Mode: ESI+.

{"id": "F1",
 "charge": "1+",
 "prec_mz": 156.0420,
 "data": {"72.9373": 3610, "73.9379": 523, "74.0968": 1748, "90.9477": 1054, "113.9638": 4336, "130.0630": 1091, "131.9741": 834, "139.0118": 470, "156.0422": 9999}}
Likely inorganic or metal-containing ion. This scan alone may not settle the call. Estimated probability 0.78. Elutes at 3 s.

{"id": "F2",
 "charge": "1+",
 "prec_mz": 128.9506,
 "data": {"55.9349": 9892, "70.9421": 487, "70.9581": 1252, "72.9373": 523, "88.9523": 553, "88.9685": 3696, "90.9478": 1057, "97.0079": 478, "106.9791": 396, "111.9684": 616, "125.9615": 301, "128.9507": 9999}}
Likely inorganic or metal-containing ion. Estimated probability 0.80. Elutes at 3 s.

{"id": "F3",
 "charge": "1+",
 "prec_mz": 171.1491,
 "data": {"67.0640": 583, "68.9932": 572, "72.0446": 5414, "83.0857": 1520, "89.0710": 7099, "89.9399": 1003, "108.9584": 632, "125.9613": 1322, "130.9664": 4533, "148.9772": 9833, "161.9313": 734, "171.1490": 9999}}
Tentative composition C9H19N2O+. Elutes at 3 s.

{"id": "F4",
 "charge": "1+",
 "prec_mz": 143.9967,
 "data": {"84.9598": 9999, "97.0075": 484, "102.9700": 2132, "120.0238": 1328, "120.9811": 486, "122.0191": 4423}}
Likely inorganic or metal-containing ion. This scan alone may not settle the call. Estimated probability 0.78. Elutes at 3 s.

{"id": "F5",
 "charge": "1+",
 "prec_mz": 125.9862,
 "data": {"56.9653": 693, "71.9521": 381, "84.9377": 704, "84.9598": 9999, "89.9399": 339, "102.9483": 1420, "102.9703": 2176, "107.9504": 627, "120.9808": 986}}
Likely inorganic or metal-containing ion. Estimated probability 0.80. Elutes at 4 s.

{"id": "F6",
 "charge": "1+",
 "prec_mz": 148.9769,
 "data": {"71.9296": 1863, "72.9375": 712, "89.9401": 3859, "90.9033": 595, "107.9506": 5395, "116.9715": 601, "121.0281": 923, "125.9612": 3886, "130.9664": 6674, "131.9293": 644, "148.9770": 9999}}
Likely inorganic or metal-containing ion. Estimated probability 0.80. Elutes at 8 s.

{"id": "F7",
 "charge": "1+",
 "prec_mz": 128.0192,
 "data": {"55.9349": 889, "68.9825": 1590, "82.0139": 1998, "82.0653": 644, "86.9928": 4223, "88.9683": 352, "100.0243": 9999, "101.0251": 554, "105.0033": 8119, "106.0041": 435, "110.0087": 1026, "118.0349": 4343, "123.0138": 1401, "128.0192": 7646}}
Likely magnesium adduct ion: MgC3H6NO3+. Estimated probability 0.73. Elutes at 13 s.

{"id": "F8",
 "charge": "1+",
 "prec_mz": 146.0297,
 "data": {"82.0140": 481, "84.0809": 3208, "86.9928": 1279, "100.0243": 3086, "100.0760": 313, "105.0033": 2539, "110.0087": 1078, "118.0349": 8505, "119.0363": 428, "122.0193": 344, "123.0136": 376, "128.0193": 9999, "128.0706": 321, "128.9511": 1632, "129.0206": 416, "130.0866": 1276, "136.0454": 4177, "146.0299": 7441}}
Likely magnesium adduct ion: MgC3H8NO4+. Estimated probability 0.81. Elutes at 13 s.

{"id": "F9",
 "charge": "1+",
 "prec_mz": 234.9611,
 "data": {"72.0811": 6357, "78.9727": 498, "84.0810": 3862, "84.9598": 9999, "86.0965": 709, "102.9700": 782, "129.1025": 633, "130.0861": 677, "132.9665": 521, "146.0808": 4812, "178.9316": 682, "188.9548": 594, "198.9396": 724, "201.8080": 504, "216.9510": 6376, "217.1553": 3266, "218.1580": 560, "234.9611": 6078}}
Likely inorganic or metal-containing ion. Estimated probability 0.80. Elutes at 13 s.

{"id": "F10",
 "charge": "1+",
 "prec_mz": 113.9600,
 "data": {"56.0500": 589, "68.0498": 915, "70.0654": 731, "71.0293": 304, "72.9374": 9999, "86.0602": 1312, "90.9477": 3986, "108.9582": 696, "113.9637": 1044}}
Likely inorganic or metal-containing ion. Estimated probability 0.80. Elutes at 14 s.

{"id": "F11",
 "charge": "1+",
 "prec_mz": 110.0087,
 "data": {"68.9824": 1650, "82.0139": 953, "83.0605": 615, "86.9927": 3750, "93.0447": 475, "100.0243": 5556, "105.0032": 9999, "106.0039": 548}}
Likely magnesium adduct ion: MgC3H4NO2+. Estimated probability 0.96. Elutes at 14 s.

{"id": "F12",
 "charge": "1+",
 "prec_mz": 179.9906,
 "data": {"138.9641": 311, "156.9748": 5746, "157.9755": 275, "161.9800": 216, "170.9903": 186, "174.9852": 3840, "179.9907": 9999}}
Likely inorganic or metal-containing ion. Estimated probability 0.80. Elutes at 14 s.

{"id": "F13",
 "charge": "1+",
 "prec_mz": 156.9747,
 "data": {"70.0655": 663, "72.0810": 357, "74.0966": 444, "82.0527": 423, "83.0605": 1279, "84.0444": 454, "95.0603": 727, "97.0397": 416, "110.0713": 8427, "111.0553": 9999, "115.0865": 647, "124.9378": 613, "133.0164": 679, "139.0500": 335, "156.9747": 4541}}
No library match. Formula: undetermined. Elutes at 14 s.

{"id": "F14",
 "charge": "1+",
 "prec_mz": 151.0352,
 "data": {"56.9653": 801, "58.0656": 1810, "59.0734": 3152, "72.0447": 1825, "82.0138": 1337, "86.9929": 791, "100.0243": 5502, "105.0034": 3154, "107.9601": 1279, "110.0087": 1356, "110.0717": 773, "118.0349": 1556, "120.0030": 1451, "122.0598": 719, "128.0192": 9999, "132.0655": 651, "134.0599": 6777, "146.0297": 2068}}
Likely magnesium adduct ion: MgC5H7N2O2+. Estimated probability 0.65. Elutes at 15 s.

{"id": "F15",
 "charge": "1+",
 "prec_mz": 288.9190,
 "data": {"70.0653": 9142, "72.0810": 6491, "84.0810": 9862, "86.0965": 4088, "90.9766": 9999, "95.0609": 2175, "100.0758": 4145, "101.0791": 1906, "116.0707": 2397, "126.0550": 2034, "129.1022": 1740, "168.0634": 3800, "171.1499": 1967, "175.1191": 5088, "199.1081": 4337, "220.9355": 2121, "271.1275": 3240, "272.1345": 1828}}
Likely inorganic or metal-containing ion. This scan alone may not settle the call. Estimated probability 0.78. Elutes at 15 s.

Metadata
Species: Mus musculus
Instrument: Q Exactive
Run details: material: feces; social defeat: SHC; treatment: vehicle (borate-buffered saline); time: day 62; latitude and longitude as deposited: 40.10 N, 107.25 W; strain: C57BL/6N; setting: chronic disruption of rhythms; method: C18 reverse phase, positive mode, Q Exactive
Study: ONR Primary - Stool
Tags: GNPS, stool, sleep, metabolomics
Accession: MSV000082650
